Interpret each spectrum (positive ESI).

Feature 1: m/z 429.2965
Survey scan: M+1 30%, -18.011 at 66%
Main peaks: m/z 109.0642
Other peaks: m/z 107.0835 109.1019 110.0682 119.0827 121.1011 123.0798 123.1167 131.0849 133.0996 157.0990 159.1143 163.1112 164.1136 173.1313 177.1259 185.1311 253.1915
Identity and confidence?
Small ions: 173.1313 C13H17+, 163.1112 C11H15O+, 131.0849 C10H11+, 123.1167 C9H15+, 123.0798 C8H11O+, 121.1011 C9H13+, 109.0642 C7H9O+. No formula scored well. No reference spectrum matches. Eluted at 501 s. Energy setting: 32.

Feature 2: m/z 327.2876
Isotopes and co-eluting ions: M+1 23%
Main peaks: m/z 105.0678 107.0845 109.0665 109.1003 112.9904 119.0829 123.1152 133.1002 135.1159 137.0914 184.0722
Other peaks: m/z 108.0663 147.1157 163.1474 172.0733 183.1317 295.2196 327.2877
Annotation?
Small ions: 109.1003 C8H13+, 107.0845 C8H11+. No formula scored well. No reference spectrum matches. Eluted at 536 s. Energy setting: 24.

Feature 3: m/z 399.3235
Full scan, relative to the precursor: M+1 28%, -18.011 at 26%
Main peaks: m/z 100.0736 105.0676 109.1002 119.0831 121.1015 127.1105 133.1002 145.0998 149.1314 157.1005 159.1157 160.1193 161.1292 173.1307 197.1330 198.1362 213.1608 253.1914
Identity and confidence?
Best ion formula, uncertain: C27H43O2+. A better scan would help confirm this. Eluted at 480 s. Energy setting: 29.

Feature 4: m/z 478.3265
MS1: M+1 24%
Main peaks: m/z 124.9985 [C2H6O4P+] 163.0142 [C5H8O4P+] 166.0621 [C5H13NO3P+]
Other peaks: m/z 106.9860 110.1032 118.9895 [C3H4O3P+] 120.9639 123.1173 135.0803 [C9H11O+] 143.0467 [C3H12O4P+] 149.1302 181.0234 193.0471 257.2468 [C16H33O2+] 313.2694 337.2668 458.2613 478.3243 [C24H49NO6P+ (precursor)]
What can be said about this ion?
Ion formula C24H49NO6P+; adduct and structure open. A better scan would help confirm this. Eluted at 520 s. Energy setting: 35.8.

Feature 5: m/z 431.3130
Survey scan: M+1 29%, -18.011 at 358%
Main peaks: m/z 105.0695 [C8H9+] 109.0644 [C7H9O+] 119.0840 [C9H11+] 121.0638 [C8H9O+] 123.0794 [C8H11O+] 145.1001 [C11H13+]
Other peaks: m/z 100.0739 101.0594 [C5H9O2+] 107.0843 [C8H11+] 109.1000 [C8H13+] 119.0485 [C8H7O+] 123.1146 133.1013 [C10H13+] 135.1158 [C10H15+] 163.1109 [C11H15O+] 173.1300 175.1104 [C12H15O+] 429.3181
What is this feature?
Ion C27H43O4+, likely [M+H]+ of C27H42O4; structure open. Eluted at 504 s. Energy setting: 32.

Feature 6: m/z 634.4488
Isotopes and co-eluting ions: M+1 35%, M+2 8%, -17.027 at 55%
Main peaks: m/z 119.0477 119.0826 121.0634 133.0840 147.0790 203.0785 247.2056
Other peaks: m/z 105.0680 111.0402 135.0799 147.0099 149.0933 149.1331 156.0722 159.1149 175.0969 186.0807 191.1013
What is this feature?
Ion formula C33H64NO10+; adduct and structure open. A better scan would help confirm this. Eluted at 541 s. Energy setting: 48.

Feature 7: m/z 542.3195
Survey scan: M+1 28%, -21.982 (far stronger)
Main peaks: m/z 104.1061 [C5H14NO+]
Other peaks: m/z 105.0684 [C8H9+] 117.0531 122.0680 124.9986 131.0682 133.1003 135.1127 146.9805 [C2H5NaO4P+] 148.1147 166.0618 184.0726 185.0739 207.0191 225.0321 228.0777 337.2658 483.2409
What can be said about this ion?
Likely the lipid LPC 18:2 (C26H50NO7P, [M+Na]+). Eluted at 530 s. Energy setting: 41.

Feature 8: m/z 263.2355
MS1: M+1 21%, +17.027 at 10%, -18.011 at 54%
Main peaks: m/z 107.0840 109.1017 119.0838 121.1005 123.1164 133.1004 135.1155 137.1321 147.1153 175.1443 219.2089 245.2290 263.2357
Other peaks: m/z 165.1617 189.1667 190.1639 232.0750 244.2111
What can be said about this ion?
Ion formula C18H31O+; adduct and structure open. A better scan would help confirm this. Eluted at 520 s. Energy setting: 19.

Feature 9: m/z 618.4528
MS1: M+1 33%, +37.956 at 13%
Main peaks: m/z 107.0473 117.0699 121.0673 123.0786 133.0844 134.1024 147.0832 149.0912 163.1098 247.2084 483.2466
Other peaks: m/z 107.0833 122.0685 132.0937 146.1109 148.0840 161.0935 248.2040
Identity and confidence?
Small ions: 149.0912 C5H13N2O3+, 117.0699 C9H9+. No formula scored well. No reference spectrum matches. Eluted at 535 s. Energy setting: 47.

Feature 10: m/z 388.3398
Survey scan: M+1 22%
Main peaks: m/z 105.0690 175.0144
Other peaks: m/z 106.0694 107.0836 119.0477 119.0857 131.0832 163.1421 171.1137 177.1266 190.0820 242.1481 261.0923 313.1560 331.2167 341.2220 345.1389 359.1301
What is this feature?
Small ions: 105.0690 C8H9+. Tentative formulas, best first: C22H46NO4+ (24% of fragment height). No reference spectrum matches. Eluted at 504 s. Energy setting: 28.6.

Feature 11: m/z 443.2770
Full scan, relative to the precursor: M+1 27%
Main peaks: m/z 107.0841 [C8H11+] 109.0642 [C7H9O+]
Other peaks: m/z 109.1004 [C8H13+] 115.0393 [C5H7O3+] 119.0481 [C8H7O+] 121.0641 [C8H9O+] 121.1007 [C9H13+] 122.0674 123.0808 131.0845 [C10H11+] 133.0991 135.1158 [C10H15+] 145.0996 [C11H13+] 157.1006 [C12H13+] 159.1124 177.1288 187.1492 189.1622 [C14H21+]
Best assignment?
Best ion formula, uncertain: C27H39O5+. Eluted at 504 s. Energy setting: 33.

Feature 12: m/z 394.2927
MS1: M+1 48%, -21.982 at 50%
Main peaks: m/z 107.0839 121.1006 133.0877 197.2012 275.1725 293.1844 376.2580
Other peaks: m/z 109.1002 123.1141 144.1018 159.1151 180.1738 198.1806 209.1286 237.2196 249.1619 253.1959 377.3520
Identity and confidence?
Small ions: 144.1018 C7H14NO2+, 121.1006 C9H13+, 109.1002 C8H13+. No formula scored well. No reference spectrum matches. Eluted at 465 s. Energy setting: 29.

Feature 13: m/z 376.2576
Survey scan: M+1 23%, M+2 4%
Main peaks: m/z 292.1986 302.1844 [C17H24N3O2+ (C4H10O lost)] 376.2572 [C21H34N3O3+ (precursor)]
Other peaks: m/z 107.0490 [C7H7O+] 108.0432 [C6H6NO+] 109.0640 [C7H9O+] 126.0545 [C6H8NO2+] 135.1126 [C5H15N2O2+] 173.1302 191.1159 [C11H15N2O+] 208.1445 [C13H20O2+•] 209.1277 [C11H17N2O2+] 218.1273 [C12H16N3O+] 219.1119 [C12H15N2O2+] 275.1757 293.1844 [C16H25N2O3+ (C5H9N lost)] 294.1866 303.1884
Annotation?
Ion C21H34N3O3+, likely [M+H]+ of C21H33N3O3; structure open. Eluted at 465 s. Energy setting: 28.
Possible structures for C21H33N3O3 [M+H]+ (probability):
- CC(C)(C)C(=O)Nc1cc(NC(=O)C(C)(C)C)cc(NC(=O)C(C)(C)C)c1: 0.40
- N-tert-butyl-3,5-bis(3-methylbutanoylamino)benzamide, CC(C)CC(=O)Nc1cc(NC(=O)CC(C)C)cc(C(=O)NC(C)(C)C)c1: 0.04
- none of these: 0.56

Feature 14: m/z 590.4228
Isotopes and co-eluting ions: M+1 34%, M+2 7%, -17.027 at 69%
Main peaks: m/z 104.1062 121.0640 [C8H9O+] 133.0842 135.0800 [C9H11O+] 147.0799 [C10H11O+] 247.2034 [C17H27O+]
Other peaks: m/z 107.0869 114.0890 118.0776 124.9950 161.1295 165.0739 [C6H13O5+] 166.0607 [C9H10O3+•] 175.1426 184.0708 207.1385 211.1427 239.9838
What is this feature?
Best ion formula, uncertain: C31H60NO9+. Eluted at 527 s. Energy setting: 45.

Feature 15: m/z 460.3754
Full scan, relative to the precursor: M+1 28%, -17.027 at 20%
Main peaks: m/z 107.0844 [C8H11+] 109.0638 [C7H9O+] 119.0838 121.0638 [C8H9O+] 135.0801 [C9H11O+]
Other peaks: m/z 107.0473 109.0999 [C8H13+] 120.0889 121.1008 [C9H13+] 132.0898 133.0841 147.0776 147.1174 149.0583 [C9H9O2+] 187.1463 [C14H19+] 197.1276 213.1627 [C16H21+] 245.1809
Annotation?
Best ion formula, uncertain: C29H50NO3+. A better scan would help confirm this. Eluted at 505 s. Energy setting: 34.

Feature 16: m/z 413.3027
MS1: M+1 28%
Main peaks: m/z 109.0641 [C7H9O+] 123.0794 [C8H11O+]
Other peaks: m/z 105.0683 [C8H9+] 107.0850 [C8H11+] 109.1003 [C8H13+] 119.0845 [C9H11+] 133.1005 [C10H13+] 135.1155 [C10H15+] 143.0844 [C11H11+] 145.1002 [C11H13+] 159.0764 159.1156 [C12H15+] 161.1303 185.1310 [C14H17+] 187.1466 [C14H19+] 195.1134 197.1282 253.1905
What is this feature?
Tentatively CC(C(=O)OC1CCC2C3CCC4=CC(=O)CCC4(C)C3CCC12C)C1CCCC1 or a related isomer (C27H40O3, [M+H]+). Eluted at 507 s. Energy setting: 30.6.
Possible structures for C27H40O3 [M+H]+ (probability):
- Testosterone cypionate, CC12CCC(=O)C=C1CCC1C2CCC2(C)C(OC(=O)CCC3CCCC3)CCC12: 0.30
- CC1CCC(C(C)C2CCC3C4CCC5=CC(=O)CCC5(C)C4CCC23C)OC1=O: 0.13
- CC(CCCC(C)C1C=CC2C3CCC4=CC(=O)CCC4(C)C3CCC12C)C(=O)O: 0.10
- CC(C(=O)OC1CCC2C3CCC4=CC(=O)CCC4(C)C3CCC12C)C1CCCC1: 0.06
- spirost-4-en-3-one, CC1CCC2(OC1)OC1CC3C4CCC5=CC(=O)CCC5(C)C4CCC3(C)C1C2C: 0.05
- none of these: 0.36

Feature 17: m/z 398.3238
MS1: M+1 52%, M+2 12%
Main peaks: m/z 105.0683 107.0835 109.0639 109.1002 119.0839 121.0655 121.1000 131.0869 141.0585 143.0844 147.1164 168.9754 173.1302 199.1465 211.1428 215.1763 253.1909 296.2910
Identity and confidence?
Small ions: 147.1164 C11H15+, 143.0844 C11H11+, 121.1000 C9H13+, 109.1002 C8H13+. No formula scored well. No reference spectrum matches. Eluted at 517 s. Energy setting: 29.4.

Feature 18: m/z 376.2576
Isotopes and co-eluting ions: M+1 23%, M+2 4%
Main peaks: m/z 209.1266 [C11H17N2O2+] 292.1986 293.1832 [C16H25N2O3+ (C5H9N lost)] 302.1846 [C17H24N3O2+ (C4H10O lost)] 376.2571 [C21H34N3O3+ (precursor)]
Other peaks: m/z 109.0621 [C5H7N3+•] 109.1001 [C8H13+] 123.1149 126.0530 146.1038 208.1419 210.1318 218.1273 [C12H16N3O+] 233.1512 233.1672 274.1902 [C16H24N3O+] 275.1743 [C16H23N2O2+] 358.2468 [C21H32N3O2+ (H2O lost)]
What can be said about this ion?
Tentatively CC(C)(C)C(=O)Nc1cc(NC(=O)C(C)(C)C)cc(NC(=O)C(C)(C)C)c1 or a related isomer (C21H33N3O3, [M+H]+). Eluted at 497 s. Energy setting: 28.
Possible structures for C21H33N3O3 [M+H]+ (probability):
- CC(C)(C)C(=O)Nc1cc(NC(=O)C(C)(C)C)cc(NC(=O)C(C)(C)C)c1: 0.37
- N-[3,5-bis(2-methylbutanoylamino)phenyl]-2-methylbutanamide, CCC(C)C(=O)Nc1cc(NC(=O)C(C)CC)cc(NC(=O)C(C)CC)c1: 0.04
- none of these: 0.59

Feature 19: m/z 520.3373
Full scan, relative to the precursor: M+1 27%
Main peaks: m/z 104.1072 [C5H14NO+] 184.0727 [C5H15NO4P+]
Other peaks: m/z 105.1113 124.9991 [C2H6O4P+] 146.9808 166.0611 [C5H13NO3P+] 184.1233 184.1453
Which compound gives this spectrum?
Ion C26H51NO7P+, likely [M+H]+ of C26H50NO7P; structure open. Likely class: Glycerophospholipids. Eluted at 516 s. Energy setting: 39.

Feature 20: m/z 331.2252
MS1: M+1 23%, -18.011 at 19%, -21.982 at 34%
Main peaks: m/z 109.0644 [C7H9O+]
Other peaks: m/z 107.0841 [C8H11+] 110.0667 119.0841 [C9H11+] 121.1008 [C9H13+] 123.0792 [C8H11O+] 147.1147 157.0999 [C12H13+] 171.1131 185.1299 187.1461 [C14H19+] 189.1248 211.1431 253.1910 295.2018 313.2144 [C21H29O2+ (H2O lost)] 315.1814 331.2220 [C21H31O3+ (precursor)]
What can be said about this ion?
Ion C21H31O3+, likely [M+H]+ of C21H30O3; structure open. A better scan would help confirm this. Eluted at 500 s. Energy setting: 24.
Possible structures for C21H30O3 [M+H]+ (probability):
- 21-hydroxyprogesterone64-85-7, CC12CCC(=O)C=C1CCC1C2CCC2(C)C(C(=O)CO)CCC12: 0.25
- hydroxyprogesterone, CC(=O)C1(O)CCC2C3CCC4=CC(=O)CCC4(C)C3CCC21C: 0.13
- CCC12CCC3C4CCC(=O)C=C4CCC3C1CCC2C(=O)CO: 0.10
- CC12CCC(=O)C=C1CCC1C2CCC2(C)C1CCC21OC1(C)O: 0.08
- 16alpha-hydroxyprogesterone, CC(=O)C1C(O)CC2C3CCC4=CC(=O)CCC4(C)C3CCC21C: 0.08
- none of these: 0.36

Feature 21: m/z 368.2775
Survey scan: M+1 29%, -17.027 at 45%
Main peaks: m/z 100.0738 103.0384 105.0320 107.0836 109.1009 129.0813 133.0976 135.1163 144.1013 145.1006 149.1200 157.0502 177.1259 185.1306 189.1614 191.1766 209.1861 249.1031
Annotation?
Best ion formula, uncertain: C21H38NO4+. A better scan would help confirm this. Eluted at 462 s. Energy setting: 27.

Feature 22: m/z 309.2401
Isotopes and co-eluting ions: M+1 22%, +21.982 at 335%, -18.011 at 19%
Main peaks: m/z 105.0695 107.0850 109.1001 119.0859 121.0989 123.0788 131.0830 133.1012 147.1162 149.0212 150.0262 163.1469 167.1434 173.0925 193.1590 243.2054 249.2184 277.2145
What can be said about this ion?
Best ion formula, uncertain: C19H33O3+. A better scan would help confirm this. Eluted at 495 s. Energy setting: 22.

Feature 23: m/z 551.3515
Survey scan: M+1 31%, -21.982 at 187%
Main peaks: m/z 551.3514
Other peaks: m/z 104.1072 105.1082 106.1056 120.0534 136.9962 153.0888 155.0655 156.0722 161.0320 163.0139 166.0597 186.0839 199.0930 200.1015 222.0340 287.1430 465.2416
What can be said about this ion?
Small ions: 104.1072 C5H14NO+. No formula scored well. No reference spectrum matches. Eluted at 528 s. Energy setting: 42.

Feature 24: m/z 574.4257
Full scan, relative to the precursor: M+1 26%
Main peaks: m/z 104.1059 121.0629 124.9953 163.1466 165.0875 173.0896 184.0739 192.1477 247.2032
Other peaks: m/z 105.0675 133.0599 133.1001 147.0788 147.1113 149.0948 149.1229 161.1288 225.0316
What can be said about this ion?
Small ions: 163.1466 C12H19+, 147.1113 C6H15N2O2+, 133.1001 C10H13+, 104.1059 C5H14NO+. No formula scored well. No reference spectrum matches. Eluted at 531 s. Energy setting: 43.

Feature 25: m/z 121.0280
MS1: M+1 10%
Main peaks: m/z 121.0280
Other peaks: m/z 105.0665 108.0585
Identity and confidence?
Best ion formula, uncertain: C7H5O2+. A better scan would help confirm this. Eluted at 466 s. Energy setting: 7.

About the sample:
Source: Homo sapiens
Mass spectrometer: Agilent 6550 QTOF
Method: RPLC positive mode
Material: follicular fluid
Clinical group: unexplained infertility
Run details: fertility status: UI; sample source: Follicular fluid
Data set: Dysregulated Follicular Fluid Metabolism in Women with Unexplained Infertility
